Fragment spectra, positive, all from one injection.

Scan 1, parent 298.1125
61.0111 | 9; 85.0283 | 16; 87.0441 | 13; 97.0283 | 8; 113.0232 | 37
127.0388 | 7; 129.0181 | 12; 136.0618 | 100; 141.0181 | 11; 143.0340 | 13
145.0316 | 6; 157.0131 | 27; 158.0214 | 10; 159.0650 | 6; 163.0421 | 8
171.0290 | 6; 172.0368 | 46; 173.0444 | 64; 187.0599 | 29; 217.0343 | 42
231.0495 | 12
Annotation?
Best ion formula, uncertain: C10H20NO9+. Confidence 0.63. Elutes at 69 s.
Fragment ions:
- 85.0283: C4H5O2+
- 87.0441: C4H7O2+
- 97.0283: C5H5O2+
- 113.0232: C5H5O3+
- 127.0388: C6H7O3+
- 129.0181: C5H5O4+
- 141.0181: C6H5O4+
- 143.0340: C6H7O4+
- 157.0131: C6H5O5+
- 159.0650: C7H11O4+
- 171.0290: C7H7O5+
- 172.0368: C7H8O5+•
- 173.0444: C7H9O5+
- 187.0599: C8H11O5+
- 217.0343: C8H9O7+
- 231.0495: C9H11O7+

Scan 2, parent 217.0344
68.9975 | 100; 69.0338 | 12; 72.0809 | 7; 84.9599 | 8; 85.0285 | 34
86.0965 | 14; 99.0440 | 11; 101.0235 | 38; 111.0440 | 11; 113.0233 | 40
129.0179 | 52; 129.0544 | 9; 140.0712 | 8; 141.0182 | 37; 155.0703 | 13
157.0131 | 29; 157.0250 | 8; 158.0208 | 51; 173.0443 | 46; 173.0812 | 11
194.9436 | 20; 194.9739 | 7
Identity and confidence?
Neutral losses: CO2 to 173.0443, C2H4O2 to 157.0131. Small ions: 113.0233 C5H5O3+, 111.0440 C6H7O2+, 101.0235 C4H5O3+, 99.0440 C5H7O2+, 85.0285 C4H5O2+, 69.0338 C4H5O+. Elutes at 70 s.

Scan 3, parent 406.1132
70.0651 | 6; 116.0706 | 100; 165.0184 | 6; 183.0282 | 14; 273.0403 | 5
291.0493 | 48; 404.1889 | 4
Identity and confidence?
Tentative formulas, best first: C19H20NO9+ 0.88. Under C19H20NO9+: fragments: 291.0493 C14H11O7+, 273.0403 C14H9O6+, 183.0282 C8H7O5+, 165.0184 C8H5O4+. Elutes at 78 s.

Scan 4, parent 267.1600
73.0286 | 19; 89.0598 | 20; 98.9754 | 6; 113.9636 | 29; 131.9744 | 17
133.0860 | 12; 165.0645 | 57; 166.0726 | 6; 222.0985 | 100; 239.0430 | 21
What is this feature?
Small ions: 133.0860 C6H13O3+, 89.0598 C4H9O2+, 73.0286 C3H5O2+. Possible markers: 89.0598 (polyethylene glycol unit). Elutes at 78 s.

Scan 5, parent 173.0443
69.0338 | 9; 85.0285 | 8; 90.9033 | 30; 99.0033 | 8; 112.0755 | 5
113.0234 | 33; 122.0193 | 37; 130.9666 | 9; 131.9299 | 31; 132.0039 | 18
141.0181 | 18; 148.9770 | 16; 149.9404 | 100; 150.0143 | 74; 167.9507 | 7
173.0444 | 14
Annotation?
Ion C7H9O5+, likely [M+H]+ of C7H8O5; structure open. Much of the strong signal is not assigned to this ion. Elutes at 83 s.

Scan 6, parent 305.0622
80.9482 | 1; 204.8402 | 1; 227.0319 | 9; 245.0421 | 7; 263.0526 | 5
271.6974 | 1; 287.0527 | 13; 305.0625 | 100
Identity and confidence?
Ion C13H14NaO7+, likely [M+Na]+ of C13H14O7; structure open. Confidence 0.84. Elutes at 85 s.
Fragment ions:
- 227.0319: C11H8NaO4+
- 245.0421: C11H10NaO5+
- 263.0526: C11H12NaO6+
- 287.0527: C13H12NaO6+
- 305.0625: C13H14NaO7+ (precursor)

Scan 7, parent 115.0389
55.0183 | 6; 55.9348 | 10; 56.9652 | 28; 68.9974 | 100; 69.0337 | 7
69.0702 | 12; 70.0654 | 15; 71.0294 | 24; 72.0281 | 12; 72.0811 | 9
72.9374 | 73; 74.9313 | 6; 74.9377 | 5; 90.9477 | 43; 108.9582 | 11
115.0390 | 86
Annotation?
Neutral losses: C2H6O to 68.9974. Small ions: 69.0337 C4H5O+, 55.0183 C3H3O+. Elutes at 85 s.

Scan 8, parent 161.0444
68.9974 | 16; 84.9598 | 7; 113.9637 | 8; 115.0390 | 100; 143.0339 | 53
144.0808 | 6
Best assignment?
Ion C6H9O5+, likely [M+H]+ of C6H8O5; structure open. Confidence 0.88. Elutes at 86 s.
Fragment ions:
- 68.9974: C3HO2+
- 115.0390: C5H7O3+
- 143.0339: C6H7O4+
Ranked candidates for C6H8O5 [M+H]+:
- 3-Oxoadipic acid, O=C(O)CCC(=O)CC(=O)O (13%)
- 2-oxoadipate, O=C(O)CCCC(=O)C(=O)O (3%)
- none of these (84%)

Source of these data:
Source given for the study: environmental samples
Instrument: Q Exactive
Preparation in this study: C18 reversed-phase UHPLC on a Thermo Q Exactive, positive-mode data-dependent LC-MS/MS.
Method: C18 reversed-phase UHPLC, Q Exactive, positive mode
Project: EMP 500 Metabolomics
Keywords: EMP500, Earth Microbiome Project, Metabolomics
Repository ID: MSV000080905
